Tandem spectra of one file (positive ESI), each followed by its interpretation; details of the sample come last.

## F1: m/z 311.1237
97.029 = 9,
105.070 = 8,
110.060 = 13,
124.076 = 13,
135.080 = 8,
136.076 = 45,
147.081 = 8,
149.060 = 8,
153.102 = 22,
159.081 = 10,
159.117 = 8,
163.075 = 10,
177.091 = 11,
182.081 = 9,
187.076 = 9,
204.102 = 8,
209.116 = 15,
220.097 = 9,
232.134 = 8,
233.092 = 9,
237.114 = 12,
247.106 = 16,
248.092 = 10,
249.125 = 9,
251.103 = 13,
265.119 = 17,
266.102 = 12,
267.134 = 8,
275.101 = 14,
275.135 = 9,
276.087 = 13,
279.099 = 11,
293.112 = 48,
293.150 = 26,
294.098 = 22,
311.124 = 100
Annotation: Likely formula C14H18N2O6 ([M+H]+, ion C14H19N2O6+). It comes off at 1.9 min.
Assigned peaks: 97.029 C5H5O2+; 105.070 C8H9+; 110.060 C6H8NO+; 124.076 C7H10NO+; 135.080 C9H11O+; 136.076 C8H10NO+; 147.081 C10H11O+; 149.060 C9H9O2+; 153.102 C8H13N2O+; 159.081 C11H11O+; 159.117 C12H15+; 163.075 C10H11O2+; 177.091 C11H13O2+; 182.081 C9H12NO3+; 187.076 C12H11O2+; 220.097 C12H14NO3+ (loss of C2H5NO3); 233.092 C12H13N2O3+ (loss of C2H6O3); 237.114 C13H17O4+ (loss of CH2N2O2); 248.092 C13H14NO4+ (loss of CH5NO2); 249.125 C13H17N2O3+ (loss of CH2O3); 251.103 C12H15N2O4+ (loss of C2H4O2); 265.119 C13H17N2O4+ (loss of CH2O2); 266.102 C13H16NO5+ (loss of CH3NO); 267.134 C13H19N2O4+ (loss of CO2); 276.087 C14H14NO5+ (loss of H2O + NH3); 279.099 C13H15N2O5+ (loss of CH4O); 294.098 C14H16NO6+ (loss of NH3); 311.124 precursor

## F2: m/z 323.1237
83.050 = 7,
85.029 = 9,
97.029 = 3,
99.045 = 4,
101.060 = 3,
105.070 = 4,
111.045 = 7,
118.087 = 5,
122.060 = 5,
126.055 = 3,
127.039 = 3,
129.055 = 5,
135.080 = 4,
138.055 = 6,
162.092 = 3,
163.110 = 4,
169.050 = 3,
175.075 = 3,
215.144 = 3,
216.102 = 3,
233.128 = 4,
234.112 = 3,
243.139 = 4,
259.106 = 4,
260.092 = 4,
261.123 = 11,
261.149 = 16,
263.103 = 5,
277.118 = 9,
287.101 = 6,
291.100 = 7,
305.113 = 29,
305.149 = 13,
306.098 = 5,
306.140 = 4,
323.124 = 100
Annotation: Best ion formula, uncertain: C15H19N2O6+. It comes off at 1.9 min.
Assigned peaks: 83.050 C5H7O+; 85.029 C4H5O2+; 97.029 C5H5O2+; 99.045 C5H7O2+; 101.060 C5H9O2+; 105.070 C8H9+; 111.045 C6H7O2+; 118.087 C5H12NO2+; 122.060 C7H8NO+; 126.055 C6H8NO2+; 127.039 C6H7O3+; 129.055 C6H9O3+; 135.080 C9H11O+; 138.055 C7H8NO2+; 162.092 C10H12NO+; 169.050 C8H9O4+; 175.075 C11H11O2+; 216.102 C13H14NO2+; 234.112 C13H16NO3+ (loss of C2H3NO3); 259.106 C11H17NO6+•; 260.092 C14H14NO4+ (loss of CH5NO2); 263.103 C13H15N2O4+ (loss of C2H4O2); 306.098 C15H16NO6+ (loss of NH3); 323.124 precursor

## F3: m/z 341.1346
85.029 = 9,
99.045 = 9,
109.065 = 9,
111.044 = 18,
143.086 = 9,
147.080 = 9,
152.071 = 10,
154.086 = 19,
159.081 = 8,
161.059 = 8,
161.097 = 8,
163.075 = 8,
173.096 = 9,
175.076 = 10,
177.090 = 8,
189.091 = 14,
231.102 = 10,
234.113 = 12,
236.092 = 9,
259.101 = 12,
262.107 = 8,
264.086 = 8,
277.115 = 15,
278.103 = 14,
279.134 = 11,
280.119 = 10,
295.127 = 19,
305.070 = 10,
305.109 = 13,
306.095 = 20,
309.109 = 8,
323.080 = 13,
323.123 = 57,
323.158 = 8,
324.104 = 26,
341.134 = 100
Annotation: Ion formula C15H21N2O7+; adduct and structure open. This scan alone may not settle the call. It comes off at 1.9 min.
Assigned peaks: 85.029 C4H5O2+; 99.045 C5H7O2+; 109.065 C7H9O+; 111.044 C6H7O2+; 143.086 C11H11+; 147.080 C10H11O+; 152.071 C8H10NO2+; 154.086 C8H12NO2+; 159.081 C11H11O+; 161.059 C10H9O2+; 161.097 C11H13O+; 163.075 C10H11O2+; 173.096 C12H13O+; 175.076 C11H11O2+; 189.091 C12H13O2+; 231.102 C14H15O3+; 234.113 C13H16NO3+; 236.092 C12H14NO4+; 262.107 C14H16NO4+ (loss of CH5NO3); 278.103 C14H16NO5+ (loss of CH5NO2); 279.134 C14H19N2O4+ (loss of CH2O3); 280.119 C14H18NO5+ (loss of CH3NO2); 309.109 C14H17N2O6+ (loss of CH4O); 341.134 precursor

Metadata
Source given for the study: environmental samples
Instrument: Q Exactive
Preparation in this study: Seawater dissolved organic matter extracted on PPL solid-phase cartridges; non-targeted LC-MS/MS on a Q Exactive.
Extract: PPL solid-phase extraction
Material: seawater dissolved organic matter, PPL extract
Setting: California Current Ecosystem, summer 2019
Dataset: Marine Environmental Metabolomics CCE 2019
Repository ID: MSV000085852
